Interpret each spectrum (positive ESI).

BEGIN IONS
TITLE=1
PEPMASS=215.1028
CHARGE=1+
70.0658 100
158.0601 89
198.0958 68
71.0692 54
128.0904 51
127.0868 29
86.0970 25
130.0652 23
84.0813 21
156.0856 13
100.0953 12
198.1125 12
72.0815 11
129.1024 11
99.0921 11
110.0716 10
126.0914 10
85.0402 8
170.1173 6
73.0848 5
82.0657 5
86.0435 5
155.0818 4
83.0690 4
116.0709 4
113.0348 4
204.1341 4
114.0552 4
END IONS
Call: Composition C9H15N2O4+; not identified further. This scan alone may not settle the call. Elutes at 7.1 min.

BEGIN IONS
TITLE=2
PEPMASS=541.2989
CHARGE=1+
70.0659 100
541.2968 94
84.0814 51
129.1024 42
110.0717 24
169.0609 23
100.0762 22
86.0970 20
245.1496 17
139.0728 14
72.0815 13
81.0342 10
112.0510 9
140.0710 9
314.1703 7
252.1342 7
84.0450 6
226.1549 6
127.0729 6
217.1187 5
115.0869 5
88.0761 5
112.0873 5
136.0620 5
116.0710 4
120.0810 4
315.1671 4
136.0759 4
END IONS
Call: Best ion formula, uncertain: C24H41N6O8+. Elutes at 7.3 min.
Annotated peaks: 70.0659 = C4H8N+; 72.0815 = C4H10N+; 81.0342 = C5H5O+; 84.0450 = C4H6NO+; 84.0814 = C5H10N+; 86.0970 = C5H12N+; 88.0761 = C4H10NO+; 100.0762 = C5H10NO+; 110.0717 = C5H8N3+; 112.0510 = C4H6N3O+; 112.0873 = C5H10N3+; 115.0869 = C5H11N2O+; 116.0710 = C5H10NO2+; 120.0810 = C8H10N+; 129.1024 = C6H13N2O+; 136.0620 = C5H6N5+; 140.0710 = C7H10NO2+; 169.0609 = C7H9N2O3+; 217.1187 = C9H17N2O4+; 226.1549 = C11H20N3O2+; 245.1496 = C11H21N2O4+; 252.1342 = C12H18N3O3+; 315.1671 = C13H23N4O5+; 541.2968 = C24H41N6O8+ precursor

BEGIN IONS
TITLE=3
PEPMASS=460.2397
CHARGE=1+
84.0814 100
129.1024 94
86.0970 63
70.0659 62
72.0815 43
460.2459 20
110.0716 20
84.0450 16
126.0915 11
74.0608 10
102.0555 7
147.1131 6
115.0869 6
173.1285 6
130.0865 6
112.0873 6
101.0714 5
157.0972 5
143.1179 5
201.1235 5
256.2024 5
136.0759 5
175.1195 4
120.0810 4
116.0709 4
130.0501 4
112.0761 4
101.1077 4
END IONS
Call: C19H34N5O8+; most likely C19H33N5O8 as [M+H]+. No structure assigned. Elutes at 7.4 min.
Annotated peaks: 70.0659 = C4H8N+; 72.0815 = C4H10N+; 74.0608 = C3H8NO+; 84.0450 = C4H6NO+; 84.0814 = C5H10N+; 86.0970 = C5H12N+; 101.0714 = C4H9N2O+; 102.0555 = C4H8NO2+; 110.0716 = C5H8N3+; 112.0873 = C5H10N3+; 115.0869 = C5H11N2O+; 116.0709 = C5H10NO2+; 120.0810 = C8H10N+; 126.0915 = C7H12NO+; 129.1024 = C6H13N2O+; 130.0501 = C5H8NO3+; 130.0865 = C6H12NO2+; 136.0759 = C8H10NO+; 143.1179 = C7H15N2O+; 147.1131 = C6H15N2O2+; 157.0972 = C7H13N2O2+; 173.1285 = C8H17N2O2+; 175.1195 = C6H15N4O2+; 201.1235 = C9H17N2O3+; 256.2024 = C13H26N3O2+; 460.2459 = C19H34N5O8+ precursor

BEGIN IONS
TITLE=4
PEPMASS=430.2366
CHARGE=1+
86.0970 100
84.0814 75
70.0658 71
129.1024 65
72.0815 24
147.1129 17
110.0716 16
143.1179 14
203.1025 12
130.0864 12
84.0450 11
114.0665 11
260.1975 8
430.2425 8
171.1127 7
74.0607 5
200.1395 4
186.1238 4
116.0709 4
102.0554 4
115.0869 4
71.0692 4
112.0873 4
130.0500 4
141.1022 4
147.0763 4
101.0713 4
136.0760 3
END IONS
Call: Formula candidates: C20H36N3O5S+ (score 0.54, explains 100%). If right, neutral C20H35N3O5S, [M+H]+. Assuming C20H36N3O5S+: fragment formulas: 260.1975 C12H26N3O3+, 203.1025 C8H15N2O4+, 200.1395 C9H18N3O2+, 186.1238 C8H16N3O2+, 171.1127 C8H15N2O2+, 147.1129 C6H15N2O2+, 143.1179 C7H15N2O+, 130.0864 C6H12NO2+, 129.1024 C6H13N2O+, 116.0709 C5H10NO2+, 115.0869 C5H11N2O+, 114.0665 C4H8N3O+, 110.0716 C5H8N3+, 102.0554 C4H8NO2+, 86.0970 C5H12N+, 84.0814 C5H10N+, 84.0450 C4H6NO+, 74.0607 C3H8NO+, 72.0815 C4H10N+, 70.0658 C4H8N+. Elutes at 7.4 min.

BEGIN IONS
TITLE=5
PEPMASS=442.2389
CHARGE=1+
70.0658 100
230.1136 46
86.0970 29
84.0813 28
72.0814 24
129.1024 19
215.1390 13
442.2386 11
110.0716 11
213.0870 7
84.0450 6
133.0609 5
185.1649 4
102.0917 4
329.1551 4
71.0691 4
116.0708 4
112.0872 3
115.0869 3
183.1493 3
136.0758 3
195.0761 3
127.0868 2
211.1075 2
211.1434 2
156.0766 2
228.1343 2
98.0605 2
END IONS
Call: Small ions: 129.1024 C6H13N2O+, 110.0716 C5H8N3+, 86.0970 C5H12N+, 84.0813 C5H10N+, 84.0450 C4H6NO+, 72.0814 C4H10N+, 70.0658 C4H8N+. Elutes at 7.4 min.

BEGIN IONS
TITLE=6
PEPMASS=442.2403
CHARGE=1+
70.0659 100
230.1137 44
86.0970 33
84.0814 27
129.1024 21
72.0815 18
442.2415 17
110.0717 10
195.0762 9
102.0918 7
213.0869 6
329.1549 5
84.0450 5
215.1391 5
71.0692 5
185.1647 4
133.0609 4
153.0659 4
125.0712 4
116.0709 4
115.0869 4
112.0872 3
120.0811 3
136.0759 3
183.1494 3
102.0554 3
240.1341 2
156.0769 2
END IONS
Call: Small ions: 129.1024 C6H13N2O+, 110.0717 C5H8N3+, 102.0918 C5H12NO+, 86.0970 C5H12N+, 84.0814 C5H10N+, 84.0450 C4H6NO+, 72.0815 C4H10N+, 70.0659 C4H8N+. Elutes at 7.5 min.

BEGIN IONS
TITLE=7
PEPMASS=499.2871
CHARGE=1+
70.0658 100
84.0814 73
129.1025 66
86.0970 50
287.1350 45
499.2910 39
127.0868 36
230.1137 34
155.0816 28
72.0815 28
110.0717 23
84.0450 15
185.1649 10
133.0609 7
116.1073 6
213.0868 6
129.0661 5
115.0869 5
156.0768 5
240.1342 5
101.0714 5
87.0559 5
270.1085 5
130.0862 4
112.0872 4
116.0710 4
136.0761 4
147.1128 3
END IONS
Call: Best ion formula, uncertain: C22H39N6O7+. This spectrum alone may not be enough to confirm it. Elutes at 7.5 min.
Annotated peaks: 70.0658 = C4H8N+; 72.0815 = C4H10N+; 84.0450 = C4H6NO+; 84.0814 = C5H10N+; 86.0970 = C5H12N+; 87.0559 = C3H7N2O+; 101.0714 = C4H9N2O+; 110.0717 = C5H8N3+; 112.0872 = C5H10N3+; 115.0869 = C5H11N2O+; 116.1073 = C6H14NO+; 127.0868 = C6H11N2O+; 129.0661 = C5H9N2O2+; 129.1025 = C6H13N2O+; 130.0862 = C6H12NO2+; 133.0609 = C4H9N2O3+; 155.0816 = C7H11N2O2+; 156.0768 = C6H10N3O2+; 185.1649 = C10H21N2O+; 213.0868 = C9H13N2O4+; 230.1137 = C9H16N3O4+; 240.1342 = C11H18N3O3+; 270.1085 = C11H16N3O5+; 287.1350 = C11H19N4O5+; 499.2910 = C22H39N6O7+ precursor

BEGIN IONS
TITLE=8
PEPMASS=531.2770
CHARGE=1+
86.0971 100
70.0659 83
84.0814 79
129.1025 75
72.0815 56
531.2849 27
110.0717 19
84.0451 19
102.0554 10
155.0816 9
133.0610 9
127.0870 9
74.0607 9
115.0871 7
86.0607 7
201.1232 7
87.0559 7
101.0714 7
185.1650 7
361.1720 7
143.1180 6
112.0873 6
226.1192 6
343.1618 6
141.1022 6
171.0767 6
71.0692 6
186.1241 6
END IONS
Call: C22H39N6O9+; most likely C22H38N6O9 as [M+H]+. No structure assigned. This scan alone may not settle the call. Elutes at 7.5 min.
Annotated peaks: 70.0659 = C4H8N+; 72.0815 = C4H10N+; 74.0607 = C3H8NO+; 84.0451 = C4H6NO+; 84.0814 = C5H10N+; 86.0607 = C4H8NO+; 86.0971 = C5H12N+; 87.0559 = C3H7N2O+; 101.0714 = C4H9N2O+; 102.0554 = C4H8NO2+; 110.0717 = C5H8N3+; 112.0873 = C5H10N3+; 115.0871 = C5H11N2O+; 127.0870 = C6H11N2O+; 129.1025 = C6H13N2O+; 133.0610 = C4H9N2O3+; 141.1022 = C7H13N2O+; 143.1180 = C7H15N2O+; 155.0816 = C7H11N2O2+; 171.0767 = C7H11N2O3+; 185.1650 = C10H21N2O+; 186.1241 = C8H16N3O2+; 201.1232 = C9H17N2O3+; 226.1192 = C10H16N3O3+; 343.1618 = C14H23N4O6+; 361.1720 = C14H25N4O7+

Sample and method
MS platform: Q Exactive
This injection: medium: SY; run type: medium control; extract: methanol
Study: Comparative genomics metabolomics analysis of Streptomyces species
